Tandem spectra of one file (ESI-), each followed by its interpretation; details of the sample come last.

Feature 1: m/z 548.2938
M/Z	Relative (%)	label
78.958	5	O3P-
152.994	3
171.004	100	C3H8O6P-
548.299	7	C26H47NO9P- precursor
ID: Tentatively the lipid LPS 20:2 (C26H48NO9P, [M-H]-). Confidence 0.67. Elutes at 236 s. CE 30.

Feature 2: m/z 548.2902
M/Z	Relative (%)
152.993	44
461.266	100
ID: Ion formula probably C26H45NO9P-. What was isolated is the M+2 isotope of that ion. Confidence 0.52. Elutes at 227 s. CE 30.

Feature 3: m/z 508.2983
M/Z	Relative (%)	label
78.959	4	O3P-
421.269	100	C21H42O6P- loss of C3H5NO2
508.303	4	C24H47NO8P- precursor
ID: Tentatively the lipid LPS O-18:1 (C24H48NO8P, [M-H]-). Confidence 0.63. Elutes at 234 s. CE 30.

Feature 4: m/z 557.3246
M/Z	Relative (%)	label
243.146	4	C10H19N4O3-
312.189	2
527.316	35	C24H43N6O7- loss of CH2O
539.298	1
539.325	5	C25H43N6O7- loss of H2O
555.573	3
557.327	100	C25H45N6O8- precursor
ID: Ion C25H45N6O8-, likely [M-H]- of C25H46N6O8; structure open. Confidence 0.79. Elutes at 221 s. CE 30.

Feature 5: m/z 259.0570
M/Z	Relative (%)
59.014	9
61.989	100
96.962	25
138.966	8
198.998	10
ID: Ion formula probably C9H12N3O4S-. What was isolated is the M+1 isotope of that ion. Confidence 0.69. The spectrum may be mixed. Elutes at 231 s. CE 30.

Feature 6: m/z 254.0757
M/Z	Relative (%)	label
42.000	24	CNO-
61.988	100
ID: Ion formula probably C10H12N3O5-. Confidence 0.62. Elutes at 213 s. CE 30.

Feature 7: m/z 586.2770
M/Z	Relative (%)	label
78.960	29	O3P-
152.996	45	C3H6O5P-
499.234	21
499.245	46	C25H40O8P- loss of C3H5NO2
499.268	41
586.273	100	C28H45NO10P- precursor
ID: Likely the lipid PS 22:4 (C28H46NO10P, [M-H]-). Confidence 0.82. Elutes at 235 s. CE 30.

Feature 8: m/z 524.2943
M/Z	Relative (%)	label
152.994	100	C3H6O5P-
171.006	3
437.261	90
ID: Tentatively the lipid LPS 18:0 (C24H48NO9P, [M-H]-). Confidence 0.55. Elutes at 223 s. CE 30.

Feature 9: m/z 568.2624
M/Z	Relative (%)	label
152.996	55	C3H6O5P-
481.196	9	C24H34O8P- loss of C4H9NO
481.237	100	C25H38O7P- loss of C3H5NO2
494.372	42
538.237	10
ID: Tentatively the lipid LPS 22:6 (C28H44NO9P, [M-H]-). This scan alone may not settle the call. Confidence 0.55. Elutes at 228 s. CE 30.

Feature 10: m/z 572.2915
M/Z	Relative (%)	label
152.995	74	C3H6O5P-
485.264	100	C25H42O7P- loss of C3H5NO2
557.314	3
572.296	18	C28H47NO9P- precursor
ID: Tentatively the lipid LPS 22:4 (C28H48NO9P, [M-H]-). Confidence 0.55. Elutes at 222 s. CE 30.

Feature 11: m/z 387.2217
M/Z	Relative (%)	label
59.015	23	C2H3O2-
74.020	17
129.107	35
130.088	43	C6H12NO2-
200.133	36
256.117	33	C12H18NO5-
299.216	13
343.202	19
357.213	77	C16H29N4O5- loss of CH2O
387.222	100	C17H31N4O6- precursor
ID: Ion formula probably C17H31N4O6-. This scan alone may not settle the call. Confidence 0.83. Elutes at 229 s. CE 30.

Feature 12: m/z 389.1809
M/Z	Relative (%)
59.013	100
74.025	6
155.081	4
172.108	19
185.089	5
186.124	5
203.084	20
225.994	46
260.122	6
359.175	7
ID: Low-mass fragments fit 74.025 C2H4NO2-, 59.013 C2H3O2-. Elutes at 220 s. CE 30.

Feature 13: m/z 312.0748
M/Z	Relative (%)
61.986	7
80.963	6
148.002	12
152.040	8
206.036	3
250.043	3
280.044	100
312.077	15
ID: Ion formula probably C16H11FN3O3-. This scan alone may not settle the call. Elutes at 219 s. CE 30.

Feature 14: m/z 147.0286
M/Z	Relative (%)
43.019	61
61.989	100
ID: Ion formula probably C5H7O5-. This scan alone may not settle the call. Some main peaks are unassigned, so the spectrum may be mixed. Elutes at 228 s. CE 30.

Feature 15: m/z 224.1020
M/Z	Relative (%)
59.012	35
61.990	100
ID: Ion formula probably C10H14N3O3-. Confidence 0.63. Elutes at 211 s. CE 30.

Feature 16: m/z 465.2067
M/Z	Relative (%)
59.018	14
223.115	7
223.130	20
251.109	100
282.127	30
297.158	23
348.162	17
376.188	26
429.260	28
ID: Tentative formulas, best first: C19H33N2O11- 0.24. Elutes at 210 s. CE 30.

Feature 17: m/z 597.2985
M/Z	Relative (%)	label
152.995	1	C3H6O5P-
241.010	2	C6H10O8P-
281.249	4	C18H33O2-
315.033	1
315.044	1
417.239	3	C21H38O6P-
597.304	100	C27H50O12P- precursor
ID: Ion C27H50O12P-, likely [M-H]- of C27H51O12P; structure open. Likely class: Glycerophospholipids. Confidence 0.98. Elutes at 234 s. CE 30.

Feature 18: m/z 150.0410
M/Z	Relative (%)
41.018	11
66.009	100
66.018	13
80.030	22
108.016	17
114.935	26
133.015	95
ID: [M-H]- of C5H5N5O; best candidate, uncertain: guanine, Nc1nc(O)c2[nH]cnc2n1. This scan alone may not settle the call. Confidence 0.51. Elutes at 217 s. CE 30.
Ranked candidates for C5H5N5O [M-H]-: 51% guanine, Nc1nc(O)c2[nH]cnc2n1 | 11% 6-amino-9H-purin-1-ium-1-olate, Nc1c2nc[nH]c2nc[n+]1[O-] | 5% 8-Oxo-adenine, Nc1ncnc2nc(O)[nH]c12 | 33% not listed

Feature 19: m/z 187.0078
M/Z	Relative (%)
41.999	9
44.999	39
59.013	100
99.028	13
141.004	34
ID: Low-mass fragments fit 59.013 C2H3O2-. Elutes at 218 s. CE 30.

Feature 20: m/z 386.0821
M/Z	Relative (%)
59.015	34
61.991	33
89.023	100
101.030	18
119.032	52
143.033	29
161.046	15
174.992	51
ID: Low-mass fragments fit 89.023 C3H5O3-, 59.015 C2H3O2-. Possible markers: 89.023 (lactate). Elutes at 233 s. CE 30.

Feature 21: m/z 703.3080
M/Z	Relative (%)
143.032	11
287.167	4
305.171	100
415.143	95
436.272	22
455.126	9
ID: Ion formula probably C33H52O14P-. This ion alone may not settle the call. Elutes at 226 s. CE 30.

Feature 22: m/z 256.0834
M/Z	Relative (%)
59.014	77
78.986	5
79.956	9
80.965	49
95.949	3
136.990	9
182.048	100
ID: Low-mass fragments fit 59.014 C2H3O2-. Tentative formulas, best first: C8H18NO6S- 0.32. Elutes at 231 s. CE 30.

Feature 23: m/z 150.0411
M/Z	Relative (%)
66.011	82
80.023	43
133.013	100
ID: Ion formula C5H4N5O-; adduct and structure open. This scan alone may not settle the call. Elutes at 218 s. CE 30.

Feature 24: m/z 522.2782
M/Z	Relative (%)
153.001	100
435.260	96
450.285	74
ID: Ion formula probably C24H45NO9P-. This scan alone may not settle the call. Elutes at 223 s. CE 30.

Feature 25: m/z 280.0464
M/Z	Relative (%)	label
59.014	6	C2H3O2-
61.988	27
79.957	17
80.965	81	HO3S-
136.000	24
138.058	6
250.029	18
250.048	12
280.049	100	C9H14NO7S- precursor
ID: Ion formula probably C9H14NO7S-. Confidence 0.85. Elutes at 224 s. CE 30.

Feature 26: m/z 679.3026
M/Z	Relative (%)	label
152.992	17
345.241	17
470.139	10
661.294	72	C40H41N2O7- loss of H2O
679.309	100	C40H43N2O8- precursor
ID: [M-H]- of C40H44N2O8; best candidate, uncertain: O=C1CCC2(O)C3Cc4cc(-c5cc6c7c(c5O)OC5C(=O)CCC8(O)C(C6)N(CC6CC6)CCC758)c(O)c5c4C2(CCN3CC2CC2)C1O5. Confidence 0.53. Elutes at 233 s. CE 30.
Ranked candidates for C40H44N2O8 [M-H]-: 53% O=C1CCC2(O)C3Cc4cc(-c5cc6c7c(c5O)OC5C(=O)CCC8(O)C(C6)N(CC6CC6)CCC758)c(O)c5c4C2(CCN3CC2CC2)C1O5 | 47% not listed

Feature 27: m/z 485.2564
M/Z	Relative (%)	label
110.024	1	C5H4NO2-
130.087	2	C6H12NO2-
201.025	4	C5H5N4O5-
202.102	1
243.131	3	C6H19N4O6-
256.163	4
300.155	8	C13H22N3O5-
328.214	1	C17H30NO5-
343.040	3
485.260	100	C22H37N4O8- precursor
ID: Ion formula probably C22H37N4O8-. Confidence 0.50. Elutes at 211 s. CE 30.

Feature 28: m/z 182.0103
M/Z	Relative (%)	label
79.957	100
80.964	46	HO3S-
80.974	15
136.991	91	C3H5O4S- loss of CH3NO
ID: Ion C4H8NO5S-, likely [M-H]- of C4H9NO5S; structure open. This scan alone may not settle the call. Confidence 0.86. Elutes at 222 s. CE 30.
Ranked candidates for C4H9NO5S [M-H]-: 12% Homocysteic acid, NC(CCS(=O)(=O)O)C(=O)O | 88% not listed

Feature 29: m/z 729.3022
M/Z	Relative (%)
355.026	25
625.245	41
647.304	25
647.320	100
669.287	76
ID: Precursor loses C2H4O2 to 669.287. Tentative formulas, best first: C45H45O9- 0.21. Elutes at 223 s. CE 30.

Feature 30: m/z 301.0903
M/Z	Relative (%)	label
59.014	55	C2H3O2-
75.009	12	C2H3O3-
115.026	7
156.007	7
159.014	100	C2H7O8-
201.024	23
241.000	3
ID: Ion formula probably C13H17O8-. This scan alone may not settle the call. Confidence 0.79. The spectrum may be mixed. Elutes at 215 s. CE 30.

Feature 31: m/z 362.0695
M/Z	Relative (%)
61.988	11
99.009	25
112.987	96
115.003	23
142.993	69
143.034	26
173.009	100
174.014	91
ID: Low-mass fragments fit 115.003 C4H3O4-, 99.009 C4H3O3-. Elutes at 212 s. CE 30.

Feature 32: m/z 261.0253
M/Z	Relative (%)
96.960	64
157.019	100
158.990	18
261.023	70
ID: Ion formula probably C7H8F3O7-. This ion alone may not settle the call. Some main peaks are unassigned, so the spectrum may be mixed. Elutes at 227 s. CE 30.

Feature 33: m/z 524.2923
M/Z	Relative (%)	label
152.993	65
437.264	100	C21H42O7P- loss of C3H5NO2
524.289	4
ID: Likely the lipid LPS 18:0 (C24H48NO9P, [M-H]-). Confidence 0.84. Elutes at 227 s. CE 30.

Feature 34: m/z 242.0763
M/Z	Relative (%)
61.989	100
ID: Ion formula C9H12N3O5-; adduct and structure open. This scan alone may not settle the call. Confidence 0.97. Elutes at 230 s. CE 30.

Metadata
Instrument: ABI Sciex 6600 TripleTOF
Study design: Two symbiotic corals, the stony coral Galaxea fascicularis and the soft coral Clavularia inflata, were exposed to acute heat stress (33 °C for 72 h) or kept at 27 °C. Whole holobiont metabolomes were compared to identify lineage-specific thermal responses.
Method: HILIC, negative mode
Run type: pooled QC
Run details: chromatography: HILIC; ACQUITY UPLC BEH Amide (100 x 2.1mm,1.7um); sample source: holobiont; material: Holobiont
Data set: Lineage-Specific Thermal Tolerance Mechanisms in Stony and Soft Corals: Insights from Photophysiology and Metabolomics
